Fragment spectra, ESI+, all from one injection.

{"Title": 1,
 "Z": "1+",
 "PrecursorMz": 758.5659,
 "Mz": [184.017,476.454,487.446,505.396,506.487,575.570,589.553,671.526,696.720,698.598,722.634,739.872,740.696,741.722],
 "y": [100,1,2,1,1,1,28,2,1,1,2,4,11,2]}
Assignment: Ion formula C42H81NO8P+; adduct and structure open. This scan alone may not settle the call. Observed at 19.9 min.

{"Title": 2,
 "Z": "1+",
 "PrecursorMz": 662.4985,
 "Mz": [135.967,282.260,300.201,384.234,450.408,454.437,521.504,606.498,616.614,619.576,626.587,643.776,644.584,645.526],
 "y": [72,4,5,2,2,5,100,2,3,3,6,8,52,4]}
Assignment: Reads as inorganic or metal-containing ion. (p = 0.80). Observed at 20.0 min.

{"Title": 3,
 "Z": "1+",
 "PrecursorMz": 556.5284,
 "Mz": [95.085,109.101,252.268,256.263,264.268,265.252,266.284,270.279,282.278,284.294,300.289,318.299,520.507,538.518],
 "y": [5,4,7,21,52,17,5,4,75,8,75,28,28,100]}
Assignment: Likely the lipid Cer 34:0;O3 (C34H69NO4, [M+H]+). (p = 0.79). Observed at 20.1 min.
Peaks: m/z 538.518 C34H68NO3+; m/z 520.507 C34H66NO2+; m/z 318.299 C18H40NO3+; m/z 300.289 C18H38NO2+; m/z 284.294 C18H38NO+; m/z 282.278 C18H36NO+; m/z 266.284 C18H36N+; m/z 265.252 C18H33O+; m/z 264.268 C18H34N+; m/z 256.263 C16H34NO+; m/z 252.268 C17H34N+; m/z 109.101 C8H13+; m/z 95.085 C7H11+

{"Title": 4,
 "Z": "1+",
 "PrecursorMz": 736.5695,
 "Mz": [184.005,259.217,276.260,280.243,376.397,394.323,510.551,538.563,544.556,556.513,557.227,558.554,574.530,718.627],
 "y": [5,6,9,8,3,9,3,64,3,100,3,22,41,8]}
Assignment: Ion formula C43H78NO8+; adduct and structure open. This scan alone may not settle the call. Observed at 19.8 min.

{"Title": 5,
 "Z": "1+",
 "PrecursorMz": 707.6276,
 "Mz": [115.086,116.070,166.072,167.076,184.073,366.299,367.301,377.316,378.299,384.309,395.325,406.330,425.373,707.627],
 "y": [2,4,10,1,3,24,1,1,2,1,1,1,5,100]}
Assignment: By mass alone: 116.070 C5H10NO2+, 115.086 C5H11N2O+. No formula scored well. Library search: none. Observed at 20.0 min.

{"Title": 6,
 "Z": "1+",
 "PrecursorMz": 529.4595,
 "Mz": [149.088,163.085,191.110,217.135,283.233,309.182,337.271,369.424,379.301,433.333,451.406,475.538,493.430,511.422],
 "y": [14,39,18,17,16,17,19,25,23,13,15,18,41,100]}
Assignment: Ion formula C35H61O3+; adduct and structure open. This scan alone may not settle the call. Much of the strong signal is not assigned to this ion. Observed at 19.8 min.

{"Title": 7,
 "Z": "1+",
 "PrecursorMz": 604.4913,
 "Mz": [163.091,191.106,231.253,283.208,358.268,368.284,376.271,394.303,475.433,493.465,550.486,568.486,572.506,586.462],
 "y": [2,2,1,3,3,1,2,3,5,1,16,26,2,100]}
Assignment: Ion formula C37H66NO5+; adduct and structure open. This scan alone may not settle the call. Observed at 20.0 min.

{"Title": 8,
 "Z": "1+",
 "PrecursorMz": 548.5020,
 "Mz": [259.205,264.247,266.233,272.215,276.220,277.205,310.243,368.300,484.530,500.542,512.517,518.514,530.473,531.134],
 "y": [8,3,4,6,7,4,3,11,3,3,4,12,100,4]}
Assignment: Ion formula C35H66NO3+; adduct and structure open. This scan alone may not settle the call. Observed at 19.9 min.

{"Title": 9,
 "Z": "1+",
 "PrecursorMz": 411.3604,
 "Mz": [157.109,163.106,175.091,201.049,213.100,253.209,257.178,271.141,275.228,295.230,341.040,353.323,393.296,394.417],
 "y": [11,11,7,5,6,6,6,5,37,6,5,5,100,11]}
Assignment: Tentative composition C29H47O+. This scan alone may not settle the call. Observed at 20.0 min.

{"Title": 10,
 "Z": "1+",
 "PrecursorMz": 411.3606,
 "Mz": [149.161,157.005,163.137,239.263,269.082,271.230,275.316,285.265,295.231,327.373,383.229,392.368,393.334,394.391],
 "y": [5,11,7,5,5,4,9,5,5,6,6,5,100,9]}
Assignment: Tentative composition C29H47O+. This scan alone may not settle the call. Observed at 20.2 min.

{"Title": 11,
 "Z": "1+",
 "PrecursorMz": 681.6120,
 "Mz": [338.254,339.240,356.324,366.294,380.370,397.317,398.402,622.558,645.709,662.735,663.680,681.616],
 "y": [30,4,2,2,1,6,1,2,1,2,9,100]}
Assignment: Tentative formulas, best first: C41H81N2O5+ 0.09. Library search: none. Observed at 19.9 min.

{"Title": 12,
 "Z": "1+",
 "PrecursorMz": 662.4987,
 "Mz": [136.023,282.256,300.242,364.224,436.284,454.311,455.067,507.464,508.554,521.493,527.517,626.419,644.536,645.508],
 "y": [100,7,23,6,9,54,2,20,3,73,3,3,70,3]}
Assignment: Reads as inorganic or metal-containing ion. This scan alone may not settle the call. (p = 0.78). Observed at 19.7 min.

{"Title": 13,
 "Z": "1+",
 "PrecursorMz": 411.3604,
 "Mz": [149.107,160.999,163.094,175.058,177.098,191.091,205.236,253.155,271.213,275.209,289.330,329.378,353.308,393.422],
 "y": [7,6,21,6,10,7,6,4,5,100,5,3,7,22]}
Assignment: Ion formula C29H47O+; adduct and structure open. This scan alone may not settle the call. Much of the strong signal is not assigned to this ion. Observed at 19.8 min.

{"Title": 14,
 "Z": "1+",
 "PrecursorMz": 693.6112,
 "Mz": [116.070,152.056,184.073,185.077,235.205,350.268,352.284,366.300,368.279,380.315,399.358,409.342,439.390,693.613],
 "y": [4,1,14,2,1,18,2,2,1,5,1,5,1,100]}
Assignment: Tentative formulas, best first: C42H81N2O5+ 0.77. Assuming C42H81N2O5+: assigned ions: 439.390 C26H51N2O3+, 409.342 C24H45N2O3+, 380.315 C23H42NO3+, 368.279 C21H38NO4+, 366.300 C22H40NO3+, 352.284 C21H38NO3+, 350.268 C21H36NO3+, 235.205 C16H27O+, 116.070 C5H10NO2+. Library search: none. Observed at 19.6 min.

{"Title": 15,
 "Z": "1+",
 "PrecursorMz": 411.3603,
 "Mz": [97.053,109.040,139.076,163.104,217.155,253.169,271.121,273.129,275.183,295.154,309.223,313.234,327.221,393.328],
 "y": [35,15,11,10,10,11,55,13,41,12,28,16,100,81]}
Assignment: Ion formula C29H47O+; adduct and structure open. This scan alone may not settle the call. Much of the strong signal is not assigned to this ion. Observed at 19.7 min.

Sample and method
Source given for the study: soil microbial community
Acquired on: LTQ Orbitrap Velos Pro
Preparation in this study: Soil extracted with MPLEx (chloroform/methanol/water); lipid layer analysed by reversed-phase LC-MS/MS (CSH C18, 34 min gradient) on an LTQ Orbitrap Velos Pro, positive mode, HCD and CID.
Sample: material: arid grassland soil; time: 90 min after wet-up; treatment: rewetting with water to 19% gravimetric water; method: LC-MS/MS positive mode, reversed-phase lipidomics
Title: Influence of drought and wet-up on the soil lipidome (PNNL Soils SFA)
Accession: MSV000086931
